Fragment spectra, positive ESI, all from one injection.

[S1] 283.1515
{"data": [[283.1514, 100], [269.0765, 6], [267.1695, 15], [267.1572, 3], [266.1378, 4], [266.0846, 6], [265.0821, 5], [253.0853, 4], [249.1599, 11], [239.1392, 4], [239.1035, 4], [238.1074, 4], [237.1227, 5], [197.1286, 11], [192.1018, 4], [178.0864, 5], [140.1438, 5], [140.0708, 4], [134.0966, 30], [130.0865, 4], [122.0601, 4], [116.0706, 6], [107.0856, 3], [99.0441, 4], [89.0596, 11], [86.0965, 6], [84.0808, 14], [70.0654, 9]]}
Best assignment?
Low-mass fragments fit 140.1438 C9H18N+, 134.0966 C9H12N+, 130.0865 C6H12NO2+, 122.0601 C7H8NO+, 116.0706 C5H10NO2+, 107.0856 C8H11+, 99.0441 C5H7O2+, 89.0596 C4H9O2+, 86.0965 C5H12N+, 84.0808 C5H10N+, 70.0654 C4H8N+. Possible markers: 89.0596 (polyethylene glycol unit), 86.0965 (leucine or isoleucine immonium), 84.0808 (lysine or pipecolate immonium). No confident formula. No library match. It comes off at 2.1 min.

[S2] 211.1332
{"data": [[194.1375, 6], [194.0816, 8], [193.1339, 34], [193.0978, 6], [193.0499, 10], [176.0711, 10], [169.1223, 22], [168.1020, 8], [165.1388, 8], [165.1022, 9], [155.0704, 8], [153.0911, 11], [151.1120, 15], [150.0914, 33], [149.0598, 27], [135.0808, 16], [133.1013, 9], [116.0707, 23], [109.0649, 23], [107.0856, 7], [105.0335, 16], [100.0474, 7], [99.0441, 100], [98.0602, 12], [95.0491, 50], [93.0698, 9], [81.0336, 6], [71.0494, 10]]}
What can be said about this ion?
C12H19O3+; most likely C12H18O3 as [M+H]+. No structure assigned. Estimated probability 0.85. It comes off at 2.1 min.
Annotated peaks: m/z 71.0494 C4H7O+ (loss of C8H12O2); m/z 81.0336 C5H5O+ (loss of C7H14O2); m/z 93.0698 C7H9+ (loss of C5H10O3); m/z 95.0491 C6H7O+ (loss of C6H12O2); m/z 99.0441 C5H7O2+ (loss of C7H12O); m/z 105.0335 C7H5O+ (loss of C5H14O2); m/z 107.0856 C8H11+ (loss of C4H8O3); m/z 109.0649 C7H9O+ (loss of C5H10O2); m/z 133.1013 C10H13+ (loss of C2H6O3); m/z 135.0808 C9H11O+ (loss of C3H8O2); m/z 149.0598 C9H9O2+ (loss of C3H10O); m/z 151.1120 C10H15O+ (loss of C2H4O2); m/z 153.0911 C9H13O2+ (loss of C3H6O); m/z 155.0704 C8H11O3+ (loss of C4H8); m/z 169.1223 C10H17O2+ (loss of C2H2O)

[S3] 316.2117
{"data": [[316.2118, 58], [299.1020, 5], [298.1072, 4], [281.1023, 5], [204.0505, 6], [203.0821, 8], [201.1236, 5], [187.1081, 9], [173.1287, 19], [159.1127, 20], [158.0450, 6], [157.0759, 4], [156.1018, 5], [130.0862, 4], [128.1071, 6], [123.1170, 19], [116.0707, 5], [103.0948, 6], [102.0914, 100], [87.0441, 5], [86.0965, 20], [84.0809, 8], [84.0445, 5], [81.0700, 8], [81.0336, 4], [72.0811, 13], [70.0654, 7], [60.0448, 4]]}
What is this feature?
C16H30NO5+; most likely C16H29NO5 as [M+H]+. No structure assigned. A better scan would help confirm this. Estimated probability 0.83. It comes off at 2.1 min.
Annotated peaks: m/z 60.0448 C2H6NO+; m/z 70.0654 C4H8N+; m/z 72.0811 C4H10N+; m/z 81.0700 C6H9+; m/z 84.0445 C4H6NO+; m/z 84.0809 C5H10N+; m/z 86.0965 C5H12N+; m/z 87.0441 C4H7O2+; m/z 102.0914 C5H12NO+; m/z 116.0707 C5H10NO2+; m/z 123.1170 C9H15+ (loss of C7H15NO5); m/z 128.1071 C7H14NO+ (loss of C9H16O4); m/z 156.1018 C8H14NO2+ (loss of C8H16O3); m/z 158.0450 C6H8NO4+ (loss of C10H22O); m/z 316.2118 C16H30NO5+ (precursor)

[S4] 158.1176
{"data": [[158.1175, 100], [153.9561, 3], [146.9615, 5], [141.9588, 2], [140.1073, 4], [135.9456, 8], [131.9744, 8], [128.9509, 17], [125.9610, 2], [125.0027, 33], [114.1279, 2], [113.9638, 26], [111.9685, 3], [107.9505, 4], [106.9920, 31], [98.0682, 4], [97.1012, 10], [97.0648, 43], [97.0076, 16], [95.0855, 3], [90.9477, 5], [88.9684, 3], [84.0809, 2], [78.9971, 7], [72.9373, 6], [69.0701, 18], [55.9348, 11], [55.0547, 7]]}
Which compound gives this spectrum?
C8H16NO2+; most likely C8H15NO2 as [M+H]+. No structure assigned. It comes off at 2.1 min.

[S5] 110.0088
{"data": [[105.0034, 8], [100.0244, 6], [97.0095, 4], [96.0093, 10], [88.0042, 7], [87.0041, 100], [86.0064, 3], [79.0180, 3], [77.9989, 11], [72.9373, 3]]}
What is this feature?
Reads as magnesium adduct ion (MgC3H4NO2+). Estimated probability 0.94. It comes off at 2.1 min.

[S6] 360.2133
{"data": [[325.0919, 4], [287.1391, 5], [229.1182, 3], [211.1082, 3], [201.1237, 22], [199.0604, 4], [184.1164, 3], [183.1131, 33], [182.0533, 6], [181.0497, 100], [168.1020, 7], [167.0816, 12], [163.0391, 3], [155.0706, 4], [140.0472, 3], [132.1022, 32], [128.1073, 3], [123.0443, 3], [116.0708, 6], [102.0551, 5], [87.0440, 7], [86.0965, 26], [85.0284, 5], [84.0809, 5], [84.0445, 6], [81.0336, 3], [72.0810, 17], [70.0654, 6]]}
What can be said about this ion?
C16H30N3O6+; most likely C16H29N3O6 as [M+H]+. No structure assigned. Estimated probability 0.86. It comes off at 2.1 min.
Annotated peaks: m/z 70.0654 C4H8N+; m/z 72.0810 C4H10N+; m/z 84.0445 C4H6NO+; m/z 84.0809 C5H10N+; m/z 85.0284 C4H5O2+; m/z 86.0965 C5H12N+; m/z 87.0440 C4H7O2+; m/z 102.0551 C4H8NO2+; m/z 116.0708 C5H10NO2+; m/z 132.1022 C6H14NO2+; m/z 167.0816 C8H11N2O2+ (loss of C8H19NO4); m/z 168.1020 C9H14NO2+ (loss of C7H16N2O4); m/z 181.0497 C9H9O4+ (loss of C7H21N3O2); m/z 183.1131 C9H15N2O2+ (loss of C7H15NO4); m/z 199.0604 C9H11O5+ (loss of C7H19N3O); m/z 201.1237 C9H17N2O3+ (loss of C7H13NO3)
Ranked candidates for C16H29N3O6 [M+H]+: 9% Glu-Val-Leu, CC(C)CC(NC(=O)C(NC(=O)C(N)CCC(=O)O)C(C)C)C(=O)O; 3% Glu-Val-Ile, CCC(C)C(NC(=O)C(NC(=O)C(N)CCC(=O)O)C(C)C)C(=O)O; 88% other

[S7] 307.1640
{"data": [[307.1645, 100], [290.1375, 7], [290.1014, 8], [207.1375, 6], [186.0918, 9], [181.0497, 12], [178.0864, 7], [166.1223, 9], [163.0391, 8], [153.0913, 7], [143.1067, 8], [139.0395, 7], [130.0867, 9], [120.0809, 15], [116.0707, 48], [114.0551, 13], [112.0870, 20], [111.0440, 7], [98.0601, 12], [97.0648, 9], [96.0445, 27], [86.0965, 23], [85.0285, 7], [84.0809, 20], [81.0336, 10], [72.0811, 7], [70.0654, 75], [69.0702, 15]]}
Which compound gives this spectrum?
Best ion formula, uncertain: C16H23N2O4+. Class: Carboxylic acids and derivatives. A better scan would help confirm this. Estimated probability 0.86. It comes off at 2.1 min.
Annotated peaks: m/z 69.0702 C5H9+; m/z 70.0654 C4H8N+; m/z 72.0811 C4H10N+; m/z 81.0336 C5H5O+; m/z 84.0809 C5H10N+; m/z 85.0285 C4H5O2+; m/z 86.0965 C5H12N+; m/z 96.0445 C5H6NO+; m/z 97.0648 C6H9O+; m/z 98.0601 C5H8NO+; m/z 111.0440 C6H7O2+ (loss of C10H16N2O2); m/z 114.0551 C5H8NO2+ (loss of C11H15NO2); m/z 116.0707 C5H10NO2+ (loss of C11H13NO2); m/z 120.0809 C8H10N+ (loss of C8H13NO4); m/z 130.0867 C6H12NO2+ (loss of C10H11NO2); m/z 139.0395 C7H7O3+ (loss of C9H16N2O); m/z 143.1067 C8H15O2+ (loss of C8H8N2O2); m/z 153.0913 C9H13O2+ (loss of C7H10N2O2); m/z 163.0391 C9H7O3+ (loss of C7H16N2O); m/z 166.1223 C10H16NO+ (loss of C6H7NO3); m/z 178.0864 C10H12NO2+ (loss of C6H11NO2); m/z 181.0497 C9H9O4+ (loss of C7H14N2); m/z 186.0918 C12H12NO+ (loss of C4H11NO3); m/z 207.1375 C13H19O2+ (loss of C3H4N2O2); m/z 290.1375 C16H20NO4+ (loss of NH3); m/z 307.1645 C16H23N2O4+ (precursor)

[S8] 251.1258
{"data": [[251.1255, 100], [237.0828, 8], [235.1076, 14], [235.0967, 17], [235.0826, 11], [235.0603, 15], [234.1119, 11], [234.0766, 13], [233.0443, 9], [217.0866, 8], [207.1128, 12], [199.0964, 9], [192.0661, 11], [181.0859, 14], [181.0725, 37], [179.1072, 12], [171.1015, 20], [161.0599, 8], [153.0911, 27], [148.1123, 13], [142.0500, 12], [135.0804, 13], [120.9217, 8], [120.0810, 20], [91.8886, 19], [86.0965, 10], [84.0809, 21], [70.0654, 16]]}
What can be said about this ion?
Low-mass fragments fit 148.1123 C10H14N+, 120.0810 C8H10N+, 86.0965 C5H12N+, 84.0809 C5H10N+, 70.0654 C4H8N+. Possible markers: 120.0810 (phenylalanine immonium), 86.0965 (leucine or isoleucine immonium), 84.0809 (lysine or pipecolate immonium). No confident formula. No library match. It comes off at 2.1 min.

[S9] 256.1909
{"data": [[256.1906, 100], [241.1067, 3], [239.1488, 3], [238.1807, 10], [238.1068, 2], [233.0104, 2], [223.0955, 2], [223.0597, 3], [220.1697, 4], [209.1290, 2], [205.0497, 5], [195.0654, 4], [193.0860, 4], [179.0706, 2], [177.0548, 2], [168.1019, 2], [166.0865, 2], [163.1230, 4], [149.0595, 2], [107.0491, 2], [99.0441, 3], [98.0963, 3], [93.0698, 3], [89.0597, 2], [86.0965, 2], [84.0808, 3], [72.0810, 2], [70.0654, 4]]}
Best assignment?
Best ion formula, uncertain: C14H26NO3+. Estimated probability 0.80. It comes off at 2.1 min.
Annotated peaks: m/z 70.0654 C4H8N+ (loss of C10H18O3); m/z 72.0810 C4H10N+ (loss of C10H16O3); m/z 84.0808 C5H10N+ (loss of C9H16O3); m/z 86.0965 C5H12N+ (loss of C9H14O3); m/z 93.0698 C7H9+ (loss of C7H17NO3); m/z 98.0963 C6H12N+ (loss of C8H14O3); m/z 99.0441 C5H7O2+ (loss of C9H19NO); m/z 107.0491 C7H7O+ (loss of C7H19NO2); m/z 168.1019 C9H14NO2+ (loss of C5H12O); m/z 220.1697 C14H22NO+ (loss of 2 H2O); m/z 238.1807 C14H24NO2+ (loss of H2O); m/z 256.1906 C14H26NO3+ (precursor)

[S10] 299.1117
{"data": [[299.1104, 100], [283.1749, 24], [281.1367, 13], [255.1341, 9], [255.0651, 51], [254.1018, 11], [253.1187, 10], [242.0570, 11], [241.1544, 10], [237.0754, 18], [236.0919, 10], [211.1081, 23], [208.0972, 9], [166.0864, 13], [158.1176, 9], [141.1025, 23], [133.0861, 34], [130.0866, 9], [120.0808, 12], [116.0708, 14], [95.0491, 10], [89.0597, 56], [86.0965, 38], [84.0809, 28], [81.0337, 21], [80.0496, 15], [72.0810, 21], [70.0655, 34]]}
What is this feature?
Low-mass fragments fit 141.1025 C7H13N2O+, 133.0861 C6H13O3+, 130.0866 C6H12NO2+, 120.0808 C8H10N+, 116.0708 C5H10NO2+, 95.0491 C6H7O+, 89.0597 C4H9O2+, 86.0965 C5H12N+, 84.0809 C5H10N+, 81.0337 C5H5O+, 80.0496 C5H6N+, 72.0810 C4H10N+, 70.0655 C4H8N+. Possible markers: 133.0861 (polyethylene glycol unit), 120.0808 (phenylalanine immonium), 89.0597 (polyethylene glycol unit). No confident formula. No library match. It comes off at 2.1 min.

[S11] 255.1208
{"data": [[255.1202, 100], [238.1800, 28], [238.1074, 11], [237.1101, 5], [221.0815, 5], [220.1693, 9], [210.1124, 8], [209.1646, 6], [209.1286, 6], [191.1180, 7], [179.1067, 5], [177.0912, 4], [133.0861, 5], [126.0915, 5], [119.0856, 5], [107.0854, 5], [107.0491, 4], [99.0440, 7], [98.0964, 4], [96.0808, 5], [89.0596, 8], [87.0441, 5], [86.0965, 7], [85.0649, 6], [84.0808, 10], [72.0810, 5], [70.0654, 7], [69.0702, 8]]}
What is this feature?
Neutral losses: H2O to 237.1101. Low-mass fragments fit 133.0861 C6H13O3+, 126.0915 C7H12NO+, 119.0856 C9H11+, 107.0854 C8H11+, 107.0491 C7H7O+, 99.0440 C5H7O2+, 98.0964 C6H12N+, 96.0808 C6H10N+, 89.0596 C4H9O2+, 87.0441 C4H7O2+, 86.0965 C5H12N+, 85.0649 C5H9O+, 84.0808 C5H10N+, 72.0810 C4H10N+, 70.0654 C4H8N+, 69.0702 C5H9+. Possible markers: 133.0861 (polyethylene glycol unit), 89.0596 (polyethylene glycol unit), 86.0965 (leucine or isoleucine immonium). No confident formula. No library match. It comes off at 2.2 min.

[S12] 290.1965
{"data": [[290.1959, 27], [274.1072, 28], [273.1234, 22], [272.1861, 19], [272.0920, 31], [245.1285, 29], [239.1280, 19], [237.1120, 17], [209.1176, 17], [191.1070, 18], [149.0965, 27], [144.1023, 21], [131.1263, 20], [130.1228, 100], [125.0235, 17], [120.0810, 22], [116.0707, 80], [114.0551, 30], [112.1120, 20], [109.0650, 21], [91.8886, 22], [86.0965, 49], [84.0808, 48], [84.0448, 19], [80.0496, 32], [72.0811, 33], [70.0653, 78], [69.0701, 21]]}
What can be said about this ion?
Best ion formula, uncertain: C14H28NO5+. Estimated probability 0.87. It comes off at 2.2 min.
Annotated peaks: m/z 69.0701 C5H9+; m/z 70.0653 C4H8N+; m/z 72.0811 C4H10N+; m/z 80.0496 C5H6N+; m/z 84.0448 C4H6NO+; m/z 84.0808 C5H10N+; m/z 86.0965 C5H12N+; m/z 109.0650 C7H9O+ (loss of C7H19NO4); m/z 112.1120 C7H14N+ (loss of C7H14O5); m/z 114.0551 C5H8NO2+ (loss of C9H20O3); m/z 116.0707 C5H10NO2+ (loss of C9H18O3); m/z 120.0810 C8H10N+ (loss of C6H18O5); m/z 125.0235 C6H5O3+ (loss of C8H23NO2); m/z 130.1228 C7H16NO+ (loss of C7H12O4); m/z 144.1023 C7H14NO2+ (loss of C7H14O3); m/z 149.0965 C10H13O+ (loss of C4H15NO4); m/z 191.1070 C12H15O2+ (loss of C2H13NO3); m/z 209.1176 C12H17O3+ (loss of C2H11NO2); m/z 272.1861 C14H26NO4+ (loss of H2O); m/z 290.1959 C14H28NO5+ (precursor)

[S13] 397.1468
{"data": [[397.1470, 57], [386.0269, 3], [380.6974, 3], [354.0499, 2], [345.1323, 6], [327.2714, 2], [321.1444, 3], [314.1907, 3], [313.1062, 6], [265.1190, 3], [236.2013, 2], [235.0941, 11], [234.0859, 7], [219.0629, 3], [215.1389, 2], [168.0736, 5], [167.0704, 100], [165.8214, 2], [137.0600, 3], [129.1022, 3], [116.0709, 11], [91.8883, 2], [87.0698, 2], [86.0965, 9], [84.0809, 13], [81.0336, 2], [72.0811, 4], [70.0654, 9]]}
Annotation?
Neutral losses: C6H10O5 to 235.0941. Low-mass fragments fit 116.0709 C5H10NO2+, 86.0965 C5H12N+, 84.0809 C5H10N+, 70.0654 C4H8N+. No confident formula. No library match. It comes off at 2.2 min.

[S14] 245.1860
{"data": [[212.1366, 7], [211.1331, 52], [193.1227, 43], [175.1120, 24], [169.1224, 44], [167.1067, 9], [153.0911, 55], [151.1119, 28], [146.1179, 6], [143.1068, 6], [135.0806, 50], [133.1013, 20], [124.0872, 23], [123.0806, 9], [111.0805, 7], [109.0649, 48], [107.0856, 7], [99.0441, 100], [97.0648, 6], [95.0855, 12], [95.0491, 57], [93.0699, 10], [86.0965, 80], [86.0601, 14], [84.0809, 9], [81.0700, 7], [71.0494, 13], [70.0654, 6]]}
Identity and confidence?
[M+H]+ of C12H24N2O3; a weak lead is Leucylleucine, CC(C)CC(N)C(=O)NC(CC(C)C)C(=O)O or something close to it. Estimated probability 0.61. It comes off at 2.2 min.
Annotated peaks: m/z 70.0654 C4H8N+ (loss of C8H17NO3); m/z 71.0494 C4H7O+ (loss of C8H18N2O2); m/z 81.0700 C6H9+ (loss of C6H16N2O3); m/z 84.0809 C5H10N+ (loss of C7H15NO3); m/z 86.0601 C4H8NO+ (loss of C8H17NO2); m/z 86.0965 C5H12N+ (loss of C7H13NO3); m/z 93.0699 C7H9+ (loss of C5H16N2O3); m/z 95.0491 C6H7O+ (loss of C6H18N2O2); m/z 95.0855 C7H11+ (loss of C5H14N2O3); m/z 97.0648 C6H9O+ (loss of C6H16N2O2); m/z 99.0441 C5H7O2+ (loss of C7H18N2O); m/z 107.0856 C8H11+ (loss of C4H14N2O3); m/z 109.0649 C7H9O+ (loss of C5H16N2O2); m/z 111.0805 C7H11O+ (loss of C5H14N2O2); m/z 123.0806 C8H11O+ (loss of C4H14N2O2); m/z 133.1013 C10H13+ (loss of C2H12N2O3); m/z 135.0806 C9H11O+ (loss of C3H14N2O2); m/z 143.1068 C8H15O2+ (loss of C4H10N2O); m/z 146.1179 C7H16NO2+ (loss of C5H9NO); m/z 151.1119 C10H15O+ (loss of C2H10N2O2); m/z 153.0911 C9H13O2+ (loss of C3H12N2O); m/z 167.1067 C10H15O2+ (loss of C2H10N2O); m/z 169.1224 C10H17O2+ (loss of C2H8N2O)
Ranked candidates for C12H24N2O3 [M+H]+: 6% H-Leu-Ile-OH, CCC(C)C(NC(=O)C(N)CC(C)C)C(=O)O; 5% Leucylleucine, CC(C)CC(N)C(=O)NC(CC(C)C)C(=O)O; 89% other

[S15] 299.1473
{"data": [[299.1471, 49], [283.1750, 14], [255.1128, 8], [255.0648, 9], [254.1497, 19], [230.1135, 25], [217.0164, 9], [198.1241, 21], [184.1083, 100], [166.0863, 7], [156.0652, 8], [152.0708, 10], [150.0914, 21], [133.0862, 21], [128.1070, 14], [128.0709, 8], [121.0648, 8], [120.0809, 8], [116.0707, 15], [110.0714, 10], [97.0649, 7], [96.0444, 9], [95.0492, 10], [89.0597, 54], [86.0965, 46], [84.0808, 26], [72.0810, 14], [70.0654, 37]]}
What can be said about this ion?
Low-mass fragments fit 152.0708 C8H10NO2+, 150.0914 C9H12NO+, 133.0862 C6H13O3+, 128.1070 C7H14NO+, 128.0709 C6H10NO2+, 121.0648 C8H9O+, 120.0809 C8H10N+, 116.0707 C5H10NO2+, 110.0714 C5H8N3+, 97.0649 C6H9O+, 96.0444 C5H6NO+, 95.0492 C6H7O+, 89.0597 C4H9O2+, 86.0965 C5H12N+, 84.0808 C5H10N+, 72.0810 C4H10N+, 70.0654 C4H8N+. Possible markers: 133.0862 (polyethylene glycol unit), 89.0597 (polyethylene glycol unit), 86.0965 (leucine or isoleucine immonium). No confident formula. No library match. It comes off at 2.2 min.

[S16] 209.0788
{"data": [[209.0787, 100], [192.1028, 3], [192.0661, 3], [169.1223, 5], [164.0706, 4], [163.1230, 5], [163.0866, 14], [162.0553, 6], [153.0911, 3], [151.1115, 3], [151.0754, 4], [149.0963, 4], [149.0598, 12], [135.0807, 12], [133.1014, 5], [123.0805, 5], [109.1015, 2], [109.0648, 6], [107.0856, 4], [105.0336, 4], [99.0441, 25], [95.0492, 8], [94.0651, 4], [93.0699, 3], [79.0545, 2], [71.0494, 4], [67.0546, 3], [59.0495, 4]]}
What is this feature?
Best ion formula, uncertain: C9H14NaO4+. This spectrum alone may not be enough to confirm it. Estimated probability 0.67. It comes off at 2.2 min.
Annotated peaks: m/z 59.0495 C3H7O+ (loss of C6H7NaO3); m/z 67.0546 C5H7+ (loss of C4H7NaO4); m/z 71.0494 C4H7O+ (loss of C5H7NaO3); m/z 79.0545 C6H7+ (loss of C3H7NaO4); m/z 93.0699 C7H9+ (loss of C2H5NaO4); m/z 95.0492 C6H7O+ (loss of C3H7NaO3); m/z 99.0441 C5H7O2+ (loss of C4H7NaO2); m/z 105.0336 C7H5O+ (loss of C2H9NaO3); m/z 107.0856 C8H11+ (loss of CH3NaO4); m/z 109.0648 C7H9O+ (loss of C2H5NaO3); m/z 123.0805 C8H11O+ (loss of CH3NaO3); m/z 135.0807 C9H11O+ (loss of H3NaO3); m/z 149.0598 C9H9O2+ (loss of H5NaO2); m/z 151.0754 C9H11O2+ (loss of H3NaO2); m/z 209.0787 C9H14NaO4+ (precursor)

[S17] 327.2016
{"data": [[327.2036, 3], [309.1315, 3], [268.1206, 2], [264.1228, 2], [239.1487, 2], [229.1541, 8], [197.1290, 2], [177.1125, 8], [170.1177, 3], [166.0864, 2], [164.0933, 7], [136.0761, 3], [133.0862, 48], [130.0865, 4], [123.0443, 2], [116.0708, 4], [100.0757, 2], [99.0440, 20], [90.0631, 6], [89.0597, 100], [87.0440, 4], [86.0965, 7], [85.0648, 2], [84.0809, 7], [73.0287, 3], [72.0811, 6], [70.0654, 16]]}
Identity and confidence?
Low-mass fragments fit 133.0862 C6H13O3+, 99.0440 C5H7O2+, 89.0597 C4H9O2+, 86.0965 C5H12N+, 84.0809 C5H10N+, 72.0811 C4H10N+, 70.0654 C4H8N+. Possible markers: 133.0862 (polyethylene glycol unit), 89.0597 (polyethylene glycol unit), 70.0654 (proline immonium). No confident formula. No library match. It comes off at 2.2 min.

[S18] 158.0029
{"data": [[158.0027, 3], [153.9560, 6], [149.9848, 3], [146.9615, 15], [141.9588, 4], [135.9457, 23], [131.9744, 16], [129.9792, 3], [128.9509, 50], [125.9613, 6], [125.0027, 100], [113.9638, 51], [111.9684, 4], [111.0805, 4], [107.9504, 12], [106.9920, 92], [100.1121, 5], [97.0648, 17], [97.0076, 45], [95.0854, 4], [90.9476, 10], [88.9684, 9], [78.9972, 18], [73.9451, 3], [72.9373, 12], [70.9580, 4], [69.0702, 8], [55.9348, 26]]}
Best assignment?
Reads as iron adduct ion (FeC5H10O2+). A better scan would help confirm this. Estimated probability 0.95. It comes off at 2.2 min.

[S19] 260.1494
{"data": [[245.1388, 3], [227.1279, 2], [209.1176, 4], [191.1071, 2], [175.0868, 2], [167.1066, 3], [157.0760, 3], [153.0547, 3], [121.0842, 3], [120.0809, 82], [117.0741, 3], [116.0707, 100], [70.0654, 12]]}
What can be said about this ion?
Best ion formula, uncertain: C12H22NO5+. Class: Carboxylic acids and derivatives. Estimated probability 0.66. It comes off at 2.2 min.
Annotated peaks: m/z 70.0654 C4H8N+ (loss of C8H14O5); m/z 116.0707 C5H10NO2+ (loss of C7H12O3); m/z 120.0809 C8H10N+ (loss of C4H12O5)

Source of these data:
Organism: Homo sapiens
Acquired on: Q Exactive
Sample: method: positive mode, Q Exactive; material: stool; clinical group: schizophrenia
Data set: Schizophrenia and aging study
